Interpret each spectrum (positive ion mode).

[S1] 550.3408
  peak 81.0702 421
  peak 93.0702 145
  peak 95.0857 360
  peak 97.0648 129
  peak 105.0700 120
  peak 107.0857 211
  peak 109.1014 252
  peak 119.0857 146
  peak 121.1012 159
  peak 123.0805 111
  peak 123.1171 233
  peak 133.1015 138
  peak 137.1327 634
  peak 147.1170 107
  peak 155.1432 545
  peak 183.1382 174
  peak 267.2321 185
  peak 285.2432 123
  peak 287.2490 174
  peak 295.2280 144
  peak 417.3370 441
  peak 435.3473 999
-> Ion C27H52NO8S+, likely [M+NH4]+ of C27H48O8S; structure open. Confidence 0.87. Eluted at 599 s.
Peak formulas, by exact mass: 295.2280 C18H31O3+; 285.2432 C17H33O3+; 267.2321 C17H31O2+; 183.1382 C11H19O2+; 155.1432 C10H19O+; 147.1170 C11H15+; 137.1327 C10H17+; 123.1171 C9H15+; 123.0805 C8H11O+; 121.1012 C9H13+; 119.0857 C9H11+; 109.1014 C8H13+; 107.0857 C8H11+; 105.0700 C8H9+; 97.0648 C6H9O+; 95.0857 C7H11+; 93.0702 C7H9+; 81.0702 C6H9+

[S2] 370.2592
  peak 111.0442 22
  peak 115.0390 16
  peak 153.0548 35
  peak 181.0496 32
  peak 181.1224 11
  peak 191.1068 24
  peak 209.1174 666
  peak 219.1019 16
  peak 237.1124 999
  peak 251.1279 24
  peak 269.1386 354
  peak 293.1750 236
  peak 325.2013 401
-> Best ion formula, uncertain: C20H36NO5+. Confidence 0.60. Eluted at 601 s.
Peak formulas, by exact mass: 325.2013 C18H29O5+; 293.1750 C17H25O4+; 269.1386 C14H21O5+; 209.1174 C12H17O3+

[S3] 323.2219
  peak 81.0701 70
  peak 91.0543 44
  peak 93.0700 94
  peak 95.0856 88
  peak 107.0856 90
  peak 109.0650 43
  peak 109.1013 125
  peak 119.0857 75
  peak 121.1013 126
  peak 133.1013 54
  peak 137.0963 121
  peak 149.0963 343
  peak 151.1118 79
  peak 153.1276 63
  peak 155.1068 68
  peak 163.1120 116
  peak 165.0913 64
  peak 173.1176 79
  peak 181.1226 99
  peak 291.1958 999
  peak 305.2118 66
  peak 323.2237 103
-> Tentatively the lipid FA 18:4;O2 methyl ester (C19H30O4, [M+H]+). Confidence 0.55. Eluted at 607 s.
Peak formulas, by exact mass: 323.2237 precursor; 305.2118 C19H29O3+; 291.1958 C18H27O3+; 181.1226 C11H17O2+; 173.1176 C9H17O3+; 165.0913 C10H13O2+; 163.1120 C11H15O+; 155.1068 C9H15O2+; 153.1276 C10H17O+; 151.1118 C10H15O+; 149.0963 C10H13O+; 137.0963 C9H13O+; 121.1013 C9H13+; 119.0857 C9H11+; 109.1013 C8H13+; 109.0650 C7H9O+; 107.0856 C8H11+; 95.0856 C7H11+; 93.0700 C7H9+; 91.0543 C7H7+; 81.0701 C6H9+

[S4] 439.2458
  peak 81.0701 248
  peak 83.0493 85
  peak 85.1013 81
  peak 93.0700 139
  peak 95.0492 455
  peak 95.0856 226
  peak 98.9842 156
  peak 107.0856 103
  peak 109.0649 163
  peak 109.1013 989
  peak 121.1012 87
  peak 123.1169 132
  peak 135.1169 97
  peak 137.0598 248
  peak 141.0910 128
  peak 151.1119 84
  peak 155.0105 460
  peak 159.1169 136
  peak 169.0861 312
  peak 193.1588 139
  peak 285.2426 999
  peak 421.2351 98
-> Probably LPG 14:0, C20H41O9P, as [M+H-H2O]+. Confidence 0.79. Eluted at 609 s.
Peak formulas, by exact mass: 421.2351 C20H38O7P+; 285.2426 C17H33O3+; 193.1588 C13H21O+; 169.0861 C9H13O3+; 159.1169 C12H15+; 155.0105 C3H8O5P+; 151.1119 C10H15O+; 141.0910 C8H13O2+; 137.0598 C8H9O2+; 135.1169 C10H15+; 123.1169 C9H15+; 121.1012 C9H13+; 109.1013 C8H13+; 109.0649 C7H9O+; 107.0856 C8H11+; 98.9842 H4O4P+; 95.0856 C7H11+; 95.0492 C6H7O+; 93.0700 C7H9+; 85.1013 C6H13+; 83.0493 C5H7O+; 81.0701 C6H9+

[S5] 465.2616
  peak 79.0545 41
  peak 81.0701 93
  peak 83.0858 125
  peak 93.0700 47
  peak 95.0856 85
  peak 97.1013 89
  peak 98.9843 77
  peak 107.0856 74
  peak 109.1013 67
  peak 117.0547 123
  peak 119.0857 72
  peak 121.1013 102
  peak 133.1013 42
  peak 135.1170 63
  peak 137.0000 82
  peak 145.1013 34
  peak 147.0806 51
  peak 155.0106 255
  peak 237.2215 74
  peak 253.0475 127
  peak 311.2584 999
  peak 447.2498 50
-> Best ion formula, uncertain: C22H42O8P+. Confidence 0.81. Eluted at 610 s.
Peak formulas, by exact mass: 447.2498 C22H40O7P+; 311.2584 C19H35O3+; 253.0475 C8H14O7P+; 237.2215 C16H29O+; 155.0106 C3H8O5P+; 147.0806 C10H11O+; 137.0000 C3H6O4P+; 135.1170 C10H15+; 121.1013 C9H13+; 119.0857 C9H11+; 117.0547 C5H9O3+; 109.1013 C8H13+; 107.0856 C8H11+; 98.9843 H4O4P+; 97.1013 C7H13+; 95.0856 C7H11+; 93.0700 C7H9+; 83.0858 C6H11+; 81.0701 C6H9+; 79.0545 C6H7+

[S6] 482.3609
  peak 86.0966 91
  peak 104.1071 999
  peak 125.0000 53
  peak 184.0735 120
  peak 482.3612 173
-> Probably LPC O-16:0, C24H52NO6P, as [M+H]+. Confidence 0.84. Eluted at 612 s.
Peak formulas, by exact mass: 482.3612 precursor; 184.0735 C5H15NO4P+; 125.0000 C2H6O4P+; 104.1071 C5H14NO+; 86.0966 C5H12N+

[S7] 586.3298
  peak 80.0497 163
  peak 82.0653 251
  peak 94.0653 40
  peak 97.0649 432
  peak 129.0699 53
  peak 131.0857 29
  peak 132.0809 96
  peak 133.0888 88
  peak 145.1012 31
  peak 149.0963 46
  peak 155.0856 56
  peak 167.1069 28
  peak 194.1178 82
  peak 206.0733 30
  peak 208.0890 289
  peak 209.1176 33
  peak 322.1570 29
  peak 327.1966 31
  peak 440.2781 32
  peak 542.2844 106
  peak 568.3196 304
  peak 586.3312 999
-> Neutral losses: H2O to 568.3196. Ranked ion formulas (unconfirmed): C33H49NO6P+ (score 0.85, explains 92%). Assuming C33H49NO6P+: peaks explained: 568.3196 C33H47NO5P+, 327.1966 C21H27O3+, 322.1570 C17H25NO3P+, 209.1176 C12H17O3+, 194.1178 C11H16NO2+, 167.1069 C10H15O2+, 155.0856 C12H11+, 149.0963 C10H13O+, 132.0809 C9H10N+, 131.0857 C10H11+, 129.0699 C10H9+, 97.0649 C6H9O+, 94.0653 C6H8N+, 82.0653 C5H8N+, 80.0497 C5H6N+. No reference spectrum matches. Eluted at 615 s.

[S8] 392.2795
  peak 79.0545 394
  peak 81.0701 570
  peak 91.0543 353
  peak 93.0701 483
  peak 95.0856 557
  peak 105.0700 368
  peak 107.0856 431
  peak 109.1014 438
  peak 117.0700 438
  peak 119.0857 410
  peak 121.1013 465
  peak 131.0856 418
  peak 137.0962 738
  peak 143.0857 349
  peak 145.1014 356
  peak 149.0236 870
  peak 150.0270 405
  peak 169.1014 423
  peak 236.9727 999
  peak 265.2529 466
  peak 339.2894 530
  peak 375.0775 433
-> Ion C23H38NO4+, likely [M+NH4]+ of C23H34O4; structure open. Confidence 0.86. Eluted at 616 s.
Peak formulas, by exact mass: 265.2529 C18H33O+; 169.1014 C13H13+; 149.0236 C8H5O3+; 143.0857 C11H11+; 137.0962 C9H13O+; 131.0856 C10H11+; 121.1013 C9H13+; 119.0857 C9H11+; 117.0700 C9H9+; 109.1014 C8H13+; 107.0856 C8H11+; 105.0700 C8H9+; 95.0856 C7H11+; 93.0701 C7H9+; 91.0543 C7H7+; 81.0701 C6H9+; 79.0545 C6H7+

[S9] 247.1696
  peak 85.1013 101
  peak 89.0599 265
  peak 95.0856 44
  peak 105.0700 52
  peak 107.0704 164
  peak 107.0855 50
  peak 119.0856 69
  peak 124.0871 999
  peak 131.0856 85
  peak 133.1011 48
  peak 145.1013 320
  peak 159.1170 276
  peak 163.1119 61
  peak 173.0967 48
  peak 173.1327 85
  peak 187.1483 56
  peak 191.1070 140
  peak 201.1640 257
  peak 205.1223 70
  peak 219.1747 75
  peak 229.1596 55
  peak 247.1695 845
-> The ion is C16H23O2+. Confidence 1.00. Eluted at 617 s.
Peak formulas, by exact mass: 247.1695 precursor; 229.1596 C16H21O+; 219.1747 C15H23O+; 205.1223 C13H17O2+; 201.1640 C15H21+; 191.1070 C12H15O2+; 187.1483 C14H19+; 173.1327 C13H17+; 173.0967 C12H13O+; 163.1119 C11H15O+; 159.1170 C12H15+; 131.0856 C10H11+; 119.0856 C9H11+; 107.0855 C8H11+; 105.0700 C8H9+; 95.0856 C7H11+; 85.1013 C6H13+

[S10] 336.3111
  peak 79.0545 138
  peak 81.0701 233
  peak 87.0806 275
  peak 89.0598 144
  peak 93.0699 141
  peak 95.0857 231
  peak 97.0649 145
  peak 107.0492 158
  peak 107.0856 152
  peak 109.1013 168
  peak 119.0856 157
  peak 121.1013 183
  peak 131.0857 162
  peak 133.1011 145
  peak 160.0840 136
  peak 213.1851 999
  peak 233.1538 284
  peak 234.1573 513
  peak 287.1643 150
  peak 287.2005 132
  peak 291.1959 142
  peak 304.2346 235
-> Best ion formula, uncertain: C18H42NO4+. A better scan would help confirm this. Eluted at 617 s.

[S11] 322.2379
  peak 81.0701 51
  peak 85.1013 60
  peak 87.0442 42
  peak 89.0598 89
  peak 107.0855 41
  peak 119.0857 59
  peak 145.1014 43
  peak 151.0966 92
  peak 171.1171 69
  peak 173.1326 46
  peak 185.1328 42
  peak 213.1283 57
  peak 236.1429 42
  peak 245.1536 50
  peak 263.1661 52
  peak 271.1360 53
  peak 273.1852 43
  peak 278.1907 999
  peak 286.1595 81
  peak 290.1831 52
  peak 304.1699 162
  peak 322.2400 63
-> Ion C19H32NO3+, likely [M+NH4]+ of C19H28O3; structure open. Much of the strong signal is not assigned to this ion. Eluted at 618 s.

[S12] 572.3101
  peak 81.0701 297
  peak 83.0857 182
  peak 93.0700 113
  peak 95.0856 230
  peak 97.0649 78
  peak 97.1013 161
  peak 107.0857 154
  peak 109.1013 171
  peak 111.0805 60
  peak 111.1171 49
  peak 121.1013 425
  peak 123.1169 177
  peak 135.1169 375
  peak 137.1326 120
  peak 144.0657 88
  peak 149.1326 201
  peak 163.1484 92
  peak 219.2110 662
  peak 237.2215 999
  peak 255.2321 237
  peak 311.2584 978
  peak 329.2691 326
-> Probably SQMG 16:1, C25H46O11S, as [M+NH4]+. Confidence 0.79. Eluted at 620 s.
Peak formulas, by exact mass: 329.2691 C19H37O4+; 311.2584 C19H35O3+; 255.2321 C16H31O2+; 237.2215 C16H29O+; 219.2110 C16H27+; 163.1484 C12H19+; 149.1326 C11H17+; 137.1326 C10H17+; 135.1169 C10H15+; 123.1169 C9H15+; 121.1013 C9H13+; 111.1171 C8H15+; 111.0805 C7H11O+; 109.1013 C8H13+; 107.0857 C8H11+; 97.1013 C7H13+; 97.0649 C6H9O+; 95.0856 C7H11+; 93.0700 C7H9+; 83.0857 C6H11+; 81.0701 C6H9+

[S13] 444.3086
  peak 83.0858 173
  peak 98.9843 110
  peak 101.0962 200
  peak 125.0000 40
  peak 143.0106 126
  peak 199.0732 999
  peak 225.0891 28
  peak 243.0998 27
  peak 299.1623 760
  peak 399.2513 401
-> Ion C20H47NO7P+, likely [M+NH4]+ of C20H43O7P; structure open. Confidence 0.85. Eluted at 621 s.
Peak formulas, by exact mass: 399.2513 C18H40O7P+; 299.1623 C12H28O6P+; 199.0732 C6H16O5P+; 143.0106 C2H8O5P+; 101.0962 C6H13O+; 98.9843 H4O4P+; 83.0858 C6H11+
Possible structures for C20H43O7P [M+NH4]+ (probability): CCCCCCOCCOP(=O)(OCCOCCCC)OCCOCCCC (in silico), p=0.10; other, p=0.90

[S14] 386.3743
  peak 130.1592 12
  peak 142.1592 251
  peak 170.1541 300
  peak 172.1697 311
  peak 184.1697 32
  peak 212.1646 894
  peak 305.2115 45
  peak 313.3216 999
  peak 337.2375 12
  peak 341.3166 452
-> Best ion formula, uncertain: C22H48N3O2+. Confidence 0.85. Eluted at 624 s.
Peak formulas, by exact mass: 341.3166 C20H41N2O2+; 313.3216 C19H41N2O+; 212.1646 C12H22NO2+; 172.1697 C10H22NO+; 170.1541 C10H20NO+; 142.1592 C9H20N+

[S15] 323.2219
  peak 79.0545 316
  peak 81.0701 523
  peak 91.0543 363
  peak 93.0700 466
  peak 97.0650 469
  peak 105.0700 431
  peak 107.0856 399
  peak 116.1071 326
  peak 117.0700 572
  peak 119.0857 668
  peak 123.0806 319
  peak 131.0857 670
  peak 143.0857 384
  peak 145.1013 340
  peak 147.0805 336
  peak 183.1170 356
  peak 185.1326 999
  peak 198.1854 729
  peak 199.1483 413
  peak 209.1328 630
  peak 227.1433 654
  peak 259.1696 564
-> Best ion formula, uncertain: C19H31O4+. Confidence 0.75. Eluted at 627 s.
Peak formulas, by exact mass: 259.1696 C17H23O2+; 227.1433 C16H19O+; 209.1328 C16H17+; 147.0805 C10H11O+; 143.0857 C11H11+; 131.0857 C10H11+; 123.0806 C8H11O+; 119.0857 C9H11+; 117.0700 C9H9+; 107.0856 C8H11+; 105.0700 C8H9+; 97.0650 C6H9O+; 93.0700 C7H9+; 91.0543 C7H7+; 81.0701 C6H9+; 79.0545 C6H7+

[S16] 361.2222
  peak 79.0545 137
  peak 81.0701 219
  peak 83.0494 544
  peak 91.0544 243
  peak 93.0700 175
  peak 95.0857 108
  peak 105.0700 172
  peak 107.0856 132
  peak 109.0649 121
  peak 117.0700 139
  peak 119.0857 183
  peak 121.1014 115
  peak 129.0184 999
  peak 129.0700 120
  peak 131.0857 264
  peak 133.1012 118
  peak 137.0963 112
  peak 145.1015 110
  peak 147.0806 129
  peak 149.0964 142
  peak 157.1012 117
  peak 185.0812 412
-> [M+H]+ of C18H32O7; a weak lead is Tributyl citrate, CCCCOC(=O)CC(O)(CC(=O)OCCCC)C(=O)OCCCC or something close to it. Confidence 0.67. Eluted at 629 s.
Peak formulas, by exact mass: 185.0812 C9H13O4+; 157.1012 C12H13+; 149.0964 C10H13O+; 147.0806 C10H11O+; 137.0963 C9H13O+; 131.0857 C10H11+; 129.0700 C10H9+; 129.0184 C5H5O4+; 121.1014 C9H13+; 119.0857 C9H11+; 117.0700 C9H9+; 109.0649 C7H9O+; 107.0856 C8H11+; 105.0700 C8H9+; 95.0857 C7H11+; 93.0700 C7H9+; 91.0544 C7H7+; 83.0494 C5H7O+; 81.0701 C6H9+; 79.0545 C6H7+

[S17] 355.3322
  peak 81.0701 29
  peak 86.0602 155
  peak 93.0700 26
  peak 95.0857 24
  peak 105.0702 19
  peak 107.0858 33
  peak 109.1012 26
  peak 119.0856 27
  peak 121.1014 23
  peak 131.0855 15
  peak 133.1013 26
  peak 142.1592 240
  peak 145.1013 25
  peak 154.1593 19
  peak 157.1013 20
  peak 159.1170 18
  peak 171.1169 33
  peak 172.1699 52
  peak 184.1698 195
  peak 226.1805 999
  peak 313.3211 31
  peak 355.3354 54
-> Ion C21H43N2O2+, likely [M+H]+ of C21H42N2O2; structure open. Confidence 0.89. Eluted at 630 s.
Peak formulas, by exact mass: 355.3354 precursor; 226.1805 C13H24NO2+; 184.1698 C11H22NO+; 172.1699 C10H22NO+; 142.1592 C9H20N+; 86.0602 C4H8NO+

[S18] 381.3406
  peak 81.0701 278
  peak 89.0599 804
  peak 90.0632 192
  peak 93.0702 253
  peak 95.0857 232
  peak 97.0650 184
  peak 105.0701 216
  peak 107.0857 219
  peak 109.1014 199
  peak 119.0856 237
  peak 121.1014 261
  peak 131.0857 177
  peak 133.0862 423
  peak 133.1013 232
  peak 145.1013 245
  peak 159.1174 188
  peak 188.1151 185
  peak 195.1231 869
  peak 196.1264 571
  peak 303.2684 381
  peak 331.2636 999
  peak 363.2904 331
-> The ion is C20H46NO5+. What was isolated is the M+1 isotope of that ion. Confidence 0.97. Eluted at 634 s.

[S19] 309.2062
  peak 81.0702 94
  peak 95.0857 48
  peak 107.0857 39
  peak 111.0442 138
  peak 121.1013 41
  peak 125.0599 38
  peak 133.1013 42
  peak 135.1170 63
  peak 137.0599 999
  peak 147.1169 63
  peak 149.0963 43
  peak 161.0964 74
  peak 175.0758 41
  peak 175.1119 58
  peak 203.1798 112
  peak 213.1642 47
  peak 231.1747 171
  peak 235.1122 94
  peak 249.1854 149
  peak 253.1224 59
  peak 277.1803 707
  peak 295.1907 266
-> Ion C18H29O4+, likely [M+H]+ of C18H28O4; structure open. Confidence 0.80. Eluted at 635 s.
Peak formulas, by exact mass: 295.1907 C17H27O4+; 277.1803 C17H25O3+; 249.1854 C16H25O2+; 231.1747 C16H23O+; 213.1642 C16H21+; 203.1798 C15H23+; 175.1119 C12H15O+; 161.0964 C11H13O+; 149.0963 C10H13O+; 147.1169 C11H15+; 137.0599 C8H9O2+; 135.1170 C10H15+; 121.1013 C9H13+; 111.0442 C6H7O2+; 95.0857 C7H11+; 81.0702 C6H9+

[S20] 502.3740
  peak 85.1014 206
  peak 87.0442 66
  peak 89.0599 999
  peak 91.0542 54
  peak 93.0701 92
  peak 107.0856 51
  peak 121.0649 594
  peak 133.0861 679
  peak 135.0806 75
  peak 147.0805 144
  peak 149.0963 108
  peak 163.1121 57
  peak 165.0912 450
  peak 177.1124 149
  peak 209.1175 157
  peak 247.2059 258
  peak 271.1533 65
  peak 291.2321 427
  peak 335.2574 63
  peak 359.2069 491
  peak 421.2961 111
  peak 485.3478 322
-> [M+NH4]+ of C27H48O7; a weak lead is CCCCCCCCCc1ccc(OCCOCCOCCOCCOCCOCCO)cc1 or something close to it. Confidence 0.51. Eluted at 635 s.
Peak formulas, by exact mass: 485.3478 C27H49O7+; 421.2961 C25H41O5+; 359.2069 C18H31O7+; 271.1533 C14H23O5+; 247.2059 C17H27O+; 209.1175 C12H17O3+; 165.0912 C10H13O2+; 163.1121 C11H15O+; 149.0963 C10H13O+; 147.0805 C10H11O+; 135.0806 C9H11O+; 121.0649 C8H9O+; 107.0856 C8H11+; 93.0701 C7H9+; 91.0542 C7H7+; 87.0442 C4H7O2+; 85.1014 C6H13+
Possible structures for C27H48O7 [M+NH4]+ (probability): CCCCCCC(C)(C)c1ccc(OCCOCCOCCOCCOCCOCCO)cc1, p=0.21; CCCCCCCCCc1ccc(OCCOCCOCCOCCOCCOCCO)cc1, p=0.14; other, p=0.65

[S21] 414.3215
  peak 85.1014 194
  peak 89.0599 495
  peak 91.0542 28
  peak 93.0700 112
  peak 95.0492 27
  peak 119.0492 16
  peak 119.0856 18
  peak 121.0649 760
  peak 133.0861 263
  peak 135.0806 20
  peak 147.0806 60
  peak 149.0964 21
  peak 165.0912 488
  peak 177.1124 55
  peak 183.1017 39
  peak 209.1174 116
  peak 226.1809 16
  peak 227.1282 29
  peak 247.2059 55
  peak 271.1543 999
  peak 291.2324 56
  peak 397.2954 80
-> Ion C23H44NO5+, likely [M+NH4]+ of C23H40O5; structure open. Confidence 1.00. Eluted at 636 s.
Peak formulas, by exact mass: 397.2954 C23H41O5+; 271.1543 C14H23O5+; 209.1174 C12H17O3+; 165.0912 C10H13O2+; 147.0806 C10H11O+; 121.0649 C8H9O+; 93.0700 C7H9+; 85.1014 C6H13+
Possible structures for C23H40O5 [M+NH4]+ (probability): CCCCCCC(C)(C)c1ccc(OCCOCCOCCOCCO)cc1, p=0.30; other, p=0.70

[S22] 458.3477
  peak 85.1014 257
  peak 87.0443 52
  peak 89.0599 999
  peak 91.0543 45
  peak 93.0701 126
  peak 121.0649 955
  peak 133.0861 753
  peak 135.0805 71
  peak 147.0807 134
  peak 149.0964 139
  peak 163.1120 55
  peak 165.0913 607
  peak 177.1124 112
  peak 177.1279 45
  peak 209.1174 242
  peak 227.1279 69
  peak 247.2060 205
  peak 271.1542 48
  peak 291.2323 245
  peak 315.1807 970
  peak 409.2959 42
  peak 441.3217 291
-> [M+NH4]+ of C25H44O6; a weak lead is CCCCCCCCCc1ccc(OCCOCCOCCOCCOCCO)cc1 or something close to it. Likely class: Benzene and substituted derivatives. Confidence 0.51. Eluted at 636 s.
Peak formulas, by exact mass: 441.3217 C25H45O6+; 409.2959 C24H41O5+; 315.1807 C16H27O6+; 271.1542 C14H23O5+; 247.2060 C17H27O+; 227.1279 C12H19O4+; 209.1174 C12H17O3+; 177.1279 C12H17O+; 165.0913 C10H13O2+; 163.1120 C11H15O+; 149.0964 C10H13O+; 147.0807 C10H11O+; 135.0805 C9H11O+; 121.0649 C8H9O+; 93.0701 C7H9+; 91.0543 C7H7+; 87.0443 C4H7O2+; 85.1014 C6H13+
Possible structures for C25H44O6 [M+NH4]+ (probability): CCCCCCC(C)(C)c1ccc(OCCOCCOCCOCCOCCO)cc1, p=0.28; CCCCCCCCCc1ccc(OCCOCCOCCOCCOCCO)cc1, p=0.14; other, p=0.58

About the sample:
Source given for the study: Ocean Environmental Samples
MS platform: Q Exactive
Sample: method: Q Exactive
Data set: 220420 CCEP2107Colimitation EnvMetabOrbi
Tags: Ocean
